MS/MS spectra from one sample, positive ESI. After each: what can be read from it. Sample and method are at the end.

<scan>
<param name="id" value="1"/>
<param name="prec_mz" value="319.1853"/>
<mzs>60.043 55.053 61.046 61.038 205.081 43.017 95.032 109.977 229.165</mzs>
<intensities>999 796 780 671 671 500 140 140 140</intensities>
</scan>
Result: Ion formula probably C19H27O4+. This scan alone may not settle the call. Some main peaks are unassigned, so the spectrum may be mixed. Elutes at 725 s. Collision energy 20.

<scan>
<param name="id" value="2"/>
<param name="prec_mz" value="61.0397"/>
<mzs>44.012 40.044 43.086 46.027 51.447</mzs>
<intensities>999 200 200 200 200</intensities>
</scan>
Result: Ion formula probably CH5N2O+. Elutes at 692 s. Collision energy 20.
Peaks:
- 44.012 CH2NO+ (loss of NH3)
Chance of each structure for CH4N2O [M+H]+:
- Urea, NC(N)=O 0.43
- Formylhydrazine, NNC=O 0.04
- none of these 0.53

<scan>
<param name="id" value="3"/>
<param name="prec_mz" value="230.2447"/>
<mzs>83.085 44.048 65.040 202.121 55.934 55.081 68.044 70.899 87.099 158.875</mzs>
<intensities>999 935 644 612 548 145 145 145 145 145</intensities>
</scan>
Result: Ranked ion formulas (unconfirmed): C14H32NO+ 0.28. By mass alone: 44.048 C2H6N+. Elutes at 709 s. Collision energy 20.

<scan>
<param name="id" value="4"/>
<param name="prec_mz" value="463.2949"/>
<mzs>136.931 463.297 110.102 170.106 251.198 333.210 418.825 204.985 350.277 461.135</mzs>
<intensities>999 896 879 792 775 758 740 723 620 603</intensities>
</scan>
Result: No annotation. Elutes at 728 s. Collision energy 20.

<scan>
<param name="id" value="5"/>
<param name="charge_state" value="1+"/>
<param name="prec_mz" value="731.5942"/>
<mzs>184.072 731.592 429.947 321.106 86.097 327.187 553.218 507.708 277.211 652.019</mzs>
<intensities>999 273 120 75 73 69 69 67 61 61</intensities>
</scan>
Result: Ion formula probably C41H84N2O6P+. Class: Sphingolipids. This scan alone may not settle the call. Elutes at 711 s. Collision energy 20.
Peaks:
- 86.097 C5H12N+
- 184.072 C5H15NO4P+

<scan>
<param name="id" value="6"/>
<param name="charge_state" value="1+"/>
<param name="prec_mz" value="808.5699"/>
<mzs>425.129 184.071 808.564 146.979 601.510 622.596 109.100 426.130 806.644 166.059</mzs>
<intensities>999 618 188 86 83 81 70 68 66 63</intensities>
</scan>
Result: Ion formula probably C44H84NNaO8P+. Another ion of the same compound would help confirm this. Elutes at 731 s. Collision energy 20.

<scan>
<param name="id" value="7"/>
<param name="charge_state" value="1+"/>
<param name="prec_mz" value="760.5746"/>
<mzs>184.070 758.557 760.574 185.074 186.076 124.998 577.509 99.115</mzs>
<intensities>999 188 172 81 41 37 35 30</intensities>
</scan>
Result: Ion C42H83NO8P+, likely [M+H]+ of C42H82NO8P; structure open. Class: Glycerophospholipids. This scan alone may not settle the call. Elutes at 711 s. Collision energy 20.
Peaks:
- 184.070 C5H15NO4P+
- 760.574 C42H83NO8P+ precursor

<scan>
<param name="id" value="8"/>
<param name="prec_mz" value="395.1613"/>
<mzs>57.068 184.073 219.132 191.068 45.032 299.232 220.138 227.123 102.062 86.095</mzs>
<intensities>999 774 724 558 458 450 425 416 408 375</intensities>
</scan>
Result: Precursor loses C6H8O6 to 219.132. By mass alone: 86.095 C5H12N+, 57.068 C4H9+, 45.032 C2H5O+. Elutes at 667 s. Collision energy 20.

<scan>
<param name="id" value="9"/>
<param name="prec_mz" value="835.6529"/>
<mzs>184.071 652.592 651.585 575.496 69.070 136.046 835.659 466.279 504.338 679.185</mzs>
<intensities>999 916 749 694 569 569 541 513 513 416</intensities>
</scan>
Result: Ion formula probably C47H93N2NaO6P+. Another ion of the same compound would help confirm this. Elutes at 736 s. Collision energy 20.

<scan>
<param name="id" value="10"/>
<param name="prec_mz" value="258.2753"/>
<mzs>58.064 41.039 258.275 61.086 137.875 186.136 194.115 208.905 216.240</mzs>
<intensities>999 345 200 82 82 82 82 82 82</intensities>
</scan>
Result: Ranked ion formulas (unconfirmed): C16H36NO+ 0.26. By mass alone: 58.064 C3H8N+, 41.039 C3H5+. Elutes at 704 s. Collision energy 20.

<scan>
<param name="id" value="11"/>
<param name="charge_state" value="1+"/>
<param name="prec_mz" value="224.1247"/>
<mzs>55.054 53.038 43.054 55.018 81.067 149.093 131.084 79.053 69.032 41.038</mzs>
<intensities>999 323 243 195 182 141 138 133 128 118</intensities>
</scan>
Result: The ion is C12H18NO3+. This scan alone may not settle the call. Elutes at 630 s. Collision energy 20.
Peaks:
- 41.038 C3H5+ (loss of C9H13NO3)
- 43.054 C3H7+ (loss of C9H11NO3)
- 53.038 C4H5+ (loss of C8H13NO3)
- 55.018 C3H3O+ (loss of C9H15NO2)
- 55.054 C4H7+ (loss of C8H11NO3)
- 69.032 C4H5O+ (loss of C8H13NO2)
- 79.053 C6H7+ (loss of C6H11NO3)
- 131.084 C10H11+ (loss of C2H7NO3)

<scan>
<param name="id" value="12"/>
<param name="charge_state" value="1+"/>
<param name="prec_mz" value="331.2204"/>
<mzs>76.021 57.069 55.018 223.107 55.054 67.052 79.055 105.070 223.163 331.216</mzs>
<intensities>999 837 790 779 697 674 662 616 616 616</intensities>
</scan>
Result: By mass alone: 79.055 C6H7+, 57.069 C4H9+, 55.054 C4H7+, 55.018 C3H3O+. Elutes at 629 s. Collision energy 20.

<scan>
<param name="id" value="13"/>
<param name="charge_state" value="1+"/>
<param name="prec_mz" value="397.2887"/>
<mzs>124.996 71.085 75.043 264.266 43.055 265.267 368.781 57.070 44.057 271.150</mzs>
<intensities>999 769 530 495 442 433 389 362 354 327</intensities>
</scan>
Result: By mass alone: 75.043 C3H7O2+, 71.085 C5H11+, 57.070 C4H9+, 43.055 C3H7+. Elutes at 734 s. Collision energy 20.

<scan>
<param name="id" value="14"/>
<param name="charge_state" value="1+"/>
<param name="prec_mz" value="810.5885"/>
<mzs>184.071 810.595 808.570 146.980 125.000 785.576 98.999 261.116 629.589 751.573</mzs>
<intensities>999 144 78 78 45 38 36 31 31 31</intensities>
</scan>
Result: Ion C46H85NO8P+, likely [M+H]+ of C46H84NO8P; structure open. Class: Glycerophospholipids. This scan alone may not settle the call. Elutes at 703 s. Collision energy 20.
Peaks:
- 125.000 C2H6O4P+
- 184.071 C5H15NO4P+
- 810.595 C46H85NO8P+ precursor

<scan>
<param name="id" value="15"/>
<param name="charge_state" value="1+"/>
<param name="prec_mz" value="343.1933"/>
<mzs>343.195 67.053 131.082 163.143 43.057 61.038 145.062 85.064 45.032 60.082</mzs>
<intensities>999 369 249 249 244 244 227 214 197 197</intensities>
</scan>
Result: By mass alone: 60.082 C3H10N+, 45.032 C2H5O+. Elutes at 630 s. Collision energy 20.

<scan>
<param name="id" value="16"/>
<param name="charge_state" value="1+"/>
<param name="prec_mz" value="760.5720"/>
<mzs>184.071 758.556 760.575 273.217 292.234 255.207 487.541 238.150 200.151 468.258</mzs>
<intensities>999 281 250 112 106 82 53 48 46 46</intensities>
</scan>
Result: Probably PC 34:1, C42H82NO8P, as [M+H]+. This scan alone may not settle the call. Elutes at 658 s. Collision energy 20.
Peaks:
- 184.071 C5H15NO4P+
- 255.207 C19H27+
- 273.217 C19H29O+
- 760.575 C42H83NO8P+ precursor

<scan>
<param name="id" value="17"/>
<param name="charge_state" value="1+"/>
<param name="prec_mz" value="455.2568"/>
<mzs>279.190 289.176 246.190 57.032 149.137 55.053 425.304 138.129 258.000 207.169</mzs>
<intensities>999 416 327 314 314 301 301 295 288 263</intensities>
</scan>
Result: By mass alone: 149.137 C5H17N4O+, 57.032 C3H5O+, 55.053 C4H7+. Elutes at 680 s. Collision energy 20.

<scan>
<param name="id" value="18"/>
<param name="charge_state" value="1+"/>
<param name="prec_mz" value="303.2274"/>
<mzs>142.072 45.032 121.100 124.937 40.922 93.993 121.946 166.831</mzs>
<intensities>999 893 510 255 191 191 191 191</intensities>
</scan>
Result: Ranked ion formulas (unconfirmed): C15H31N2O4+ 0.29. By mass alone: 45.032 C2H5O+. Elutes at 712 s. Collision energy 20.

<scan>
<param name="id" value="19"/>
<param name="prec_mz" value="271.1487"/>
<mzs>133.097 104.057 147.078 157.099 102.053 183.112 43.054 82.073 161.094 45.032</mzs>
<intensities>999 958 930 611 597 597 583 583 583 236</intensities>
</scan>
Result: Ranked ion formulas (unconfirmed): C13H23N2O2S+ 0.08. By mass alone: 45.032 C2H5O+, 43.054 C3H7+. Elutes at 669 s. Collision energy 20.

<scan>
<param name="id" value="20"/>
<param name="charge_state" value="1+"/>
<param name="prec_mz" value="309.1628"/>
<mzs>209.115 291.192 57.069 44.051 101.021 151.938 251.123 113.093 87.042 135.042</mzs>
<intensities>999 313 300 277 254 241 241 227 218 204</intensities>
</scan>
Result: By mass alone: 87.042 C4H7O2+, 57.069 C4H9+, 44.051 C2H6N+. Elutes at 653 s. Collision energy 20.

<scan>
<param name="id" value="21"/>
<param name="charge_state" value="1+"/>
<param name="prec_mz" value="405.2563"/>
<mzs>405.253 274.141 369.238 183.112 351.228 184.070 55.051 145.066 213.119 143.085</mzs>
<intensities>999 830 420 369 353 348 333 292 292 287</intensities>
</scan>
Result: Precursor loses 2 H2O to 369.238, 3 H2O to 351.228. Elutes at 634 s. Collision energy 20.

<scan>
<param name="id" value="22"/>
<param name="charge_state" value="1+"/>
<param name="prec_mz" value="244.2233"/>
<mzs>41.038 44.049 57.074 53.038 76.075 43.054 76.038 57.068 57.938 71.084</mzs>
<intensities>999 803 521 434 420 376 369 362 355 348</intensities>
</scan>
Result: Ion C14H30NO2+, likely [M+H]+ of C14H29NO2; structure open. This scan alone may not settle the call. Elutes at 676 s. Collision energy 20.
Peaks:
- 41.038 C3H5+
- 43.054 C3H7+
- 44.049 C2H6N+
- 53.038 C4H5+ (loss of C10H25NO2)
- 57.068 C4H9+ (loss of C10H21NO2)
- 71.084 C5H11+ (loss of C9H19NO2)
- 76.038 C2H6NO2+ (loss of C12H24)
- 76.075 C3H10NO+ (loss of C11H20O)

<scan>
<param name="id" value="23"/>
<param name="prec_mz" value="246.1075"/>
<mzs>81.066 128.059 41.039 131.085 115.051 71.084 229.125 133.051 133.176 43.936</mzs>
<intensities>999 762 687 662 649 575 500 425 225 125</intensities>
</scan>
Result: Ion formula probably C12H17NNaO3+. Another ion of the same compound would help confirm this. Elutes at 635 s. Collision energy 20.
Peaks:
- 41.039 C3H5+
- 71.084 C5H11+ (loss of C7H6NNaO3)
- 131.085 C10H11+ (loss of C2H6NNaO3)

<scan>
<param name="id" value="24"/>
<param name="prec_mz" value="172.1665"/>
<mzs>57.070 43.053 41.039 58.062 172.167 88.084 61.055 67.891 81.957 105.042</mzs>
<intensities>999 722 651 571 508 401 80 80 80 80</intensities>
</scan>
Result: Ion formula probably C10H22NO+. This scan alone may not settle the call. Elutes at 744 s. Collision energy 20.
Peaks:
- 41.039 C3H5+ (loss of C7H17NO)
- 43.053 C3H7+ (loss of C7H15NO)
- 57.070 C4H9+ (loss of C6H13NO)
- 172.167 C10H22NO+ precursor

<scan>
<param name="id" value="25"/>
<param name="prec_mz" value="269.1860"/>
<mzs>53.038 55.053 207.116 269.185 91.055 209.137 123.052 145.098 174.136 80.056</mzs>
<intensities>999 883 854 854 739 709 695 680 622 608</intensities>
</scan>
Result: Ranked ion formulas (unconfirmed): C19H25O+ 0.28. By mass alone: 55.053 C4H7+. Elutes at 705 s. Collision energy 20.

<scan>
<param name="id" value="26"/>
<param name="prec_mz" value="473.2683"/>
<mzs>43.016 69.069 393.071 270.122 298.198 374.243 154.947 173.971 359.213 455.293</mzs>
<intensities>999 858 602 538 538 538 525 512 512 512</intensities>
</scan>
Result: By mass alone: 69.069 C5H9+, 43.016 C2H3O+. Elutes at 675 s. Collision energy 20.

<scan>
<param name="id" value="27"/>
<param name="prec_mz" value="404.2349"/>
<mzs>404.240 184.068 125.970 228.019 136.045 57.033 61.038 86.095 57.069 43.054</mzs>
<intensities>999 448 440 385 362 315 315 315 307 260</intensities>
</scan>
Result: By mass alone: 86.095 C5H12N+, 57.069 C4H9+, 57.033 C3H5O+, 43.054 C3H7+. Often a marker: 86.095 (leucine or isoleucine immonium); isomers are possible. Elutes at 717 s. Collision energy 20.

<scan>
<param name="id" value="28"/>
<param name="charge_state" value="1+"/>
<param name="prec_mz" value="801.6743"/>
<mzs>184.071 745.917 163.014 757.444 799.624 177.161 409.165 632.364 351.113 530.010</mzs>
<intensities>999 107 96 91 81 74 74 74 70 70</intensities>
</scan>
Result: Probably SM 41:1;O2, C46H93N2O6P, as [M+H]+. Elutes at 730 s. Collision energy 20.
Peaks:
- 177.161 C13H21+
- 184.071 C5H15NO4P+

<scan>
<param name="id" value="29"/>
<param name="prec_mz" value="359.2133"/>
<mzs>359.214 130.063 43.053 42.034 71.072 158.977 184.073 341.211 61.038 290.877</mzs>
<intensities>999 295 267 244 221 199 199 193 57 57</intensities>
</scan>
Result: By mass alone: 43.053 C3H7+, 42.034 C2H4N+. Elutes at 712 s. Collision energy 20.

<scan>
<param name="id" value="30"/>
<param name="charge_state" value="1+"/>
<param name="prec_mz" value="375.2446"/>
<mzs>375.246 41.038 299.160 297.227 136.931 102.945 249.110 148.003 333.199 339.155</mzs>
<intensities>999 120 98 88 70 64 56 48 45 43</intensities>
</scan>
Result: Precursor loses C3H6 to 333.199. By mass alone: 41.038 C3H5+. Elutes at 741 s. Collision energy 20.

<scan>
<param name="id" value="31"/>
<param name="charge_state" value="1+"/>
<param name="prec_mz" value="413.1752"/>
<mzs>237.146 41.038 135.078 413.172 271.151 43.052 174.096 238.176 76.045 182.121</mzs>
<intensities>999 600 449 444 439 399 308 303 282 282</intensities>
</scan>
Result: Precursor loses C6H8O6 to 237.146. By mass alone: 41.038 C3H5+. Elutes at 629 s. Collision energy 20.

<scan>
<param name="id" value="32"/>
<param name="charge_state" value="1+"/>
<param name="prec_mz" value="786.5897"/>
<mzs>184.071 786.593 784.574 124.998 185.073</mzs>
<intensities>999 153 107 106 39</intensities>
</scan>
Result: Ion formula probably C44H85NO8P+. This scan alone may not settle the call. Elutes at 684 s. Collision energy 20.
Peaks:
- 124.998 C2H6O4P+
- 184.071 C5H15NO4P+
- 786.593 C44H85NO8P+ precursor

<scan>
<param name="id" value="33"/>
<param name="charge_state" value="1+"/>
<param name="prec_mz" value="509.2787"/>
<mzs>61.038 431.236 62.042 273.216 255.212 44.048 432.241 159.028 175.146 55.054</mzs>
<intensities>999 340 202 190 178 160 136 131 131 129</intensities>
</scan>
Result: Precursor loses C6H6 to 431.236. By mass alone: 55.054 C4H7+, 44.048 C2H6N+. Elutes at 653 s. Collision energy 20.

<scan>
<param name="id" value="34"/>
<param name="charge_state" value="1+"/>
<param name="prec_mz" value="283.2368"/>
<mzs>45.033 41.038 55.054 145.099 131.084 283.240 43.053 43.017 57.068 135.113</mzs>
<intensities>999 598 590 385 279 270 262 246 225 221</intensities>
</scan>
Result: Ranked ion formulas (unconfirmed): C16H31N2O2+ 0.45. By mass alone: 57.068 C4H9+, 55.054 C4H7+, 45.033 C2H5O+, 43.053 C3H7+, 43.017 C2H3O+, 41.038 C3H5+. The spectrum may be mixed. Elutes at 631 s. Collision energy 20.

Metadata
Species: Homo sapiens
Mass spectrometer: Bruker TIMS tof MS
Study design: Evaluates filter aided sample preparation (FASP) as a way to isolate both protein and metabolite fractions from one urine sample. Metabolite profiles of FASP filtrate and FASP residue (concentrate) are compared with untreated raw urine by LC-MS.
Sample metadata: material: urine; extract: FASP filtrate; chromatography: Reversed phase; Bruker Intensity Solo 1.8 C18-2 (2.1 × 100 mm 1.8 μm 90 Å); factor: Metabolite peak Area
Dataset: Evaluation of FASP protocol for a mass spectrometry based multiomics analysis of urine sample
